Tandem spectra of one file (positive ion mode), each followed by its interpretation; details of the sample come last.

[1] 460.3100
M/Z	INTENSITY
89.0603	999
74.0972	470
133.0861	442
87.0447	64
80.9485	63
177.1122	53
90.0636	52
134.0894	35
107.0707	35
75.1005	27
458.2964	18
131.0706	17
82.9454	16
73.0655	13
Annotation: Tentative composition C20H46NO10+. (p = 0.57). RT 3.1 min.
Peaks:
- 87.0447 = C4H7O2+
- 89.0603 = C4H9O2+
- 177.1122 = C8H17O4+

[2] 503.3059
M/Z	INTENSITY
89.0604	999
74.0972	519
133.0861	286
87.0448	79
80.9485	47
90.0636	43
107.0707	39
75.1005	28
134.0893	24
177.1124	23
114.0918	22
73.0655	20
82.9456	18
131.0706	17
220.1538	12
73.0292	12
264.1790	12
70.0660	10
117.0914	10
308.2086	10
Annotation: Likely undecaethylene glycol, OCCOCCOCCOCCOCCOCCOCCOCCOCCOCCOCCO or a close isomer (C22H46O12, [M+H]+). Likely class: Organooxygen compounds. (p = 0.79). RT 3.1 min.
Peaks:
- 87.0448 = C4H7O2+
- 89.0604 = C4H9O2+
Chance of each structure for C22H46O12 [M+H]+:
- undecaethylene glycol, OCCOCCOCCOCCOCCOCCOCCOCCOCCOCCOCCO, p=0.41
- other, p=0.59

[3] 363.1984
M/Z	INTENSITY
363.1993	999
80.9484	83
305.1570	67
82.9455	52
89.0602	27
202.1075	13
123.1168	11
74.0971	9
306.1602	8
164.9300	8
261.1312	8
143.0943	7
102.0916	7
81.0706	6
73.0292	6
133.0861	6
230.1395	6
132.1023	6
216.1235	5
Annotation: By mass alone: 123.1168 C9H15+, 89.0602 C4H9O2+, 81.0706 C6H9+, 74.0971 C4H12N+, 73.0292 C3H5O2+. Often a marker: 89.0602 (polyethylene glycol unit); isomers are possible. No formula scored well. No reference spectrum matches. RT 3.1 min.

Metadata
Source: Theonella swinhoei
Acquired on: Q Exactive
Sample: strain: yellow chemotype
Project: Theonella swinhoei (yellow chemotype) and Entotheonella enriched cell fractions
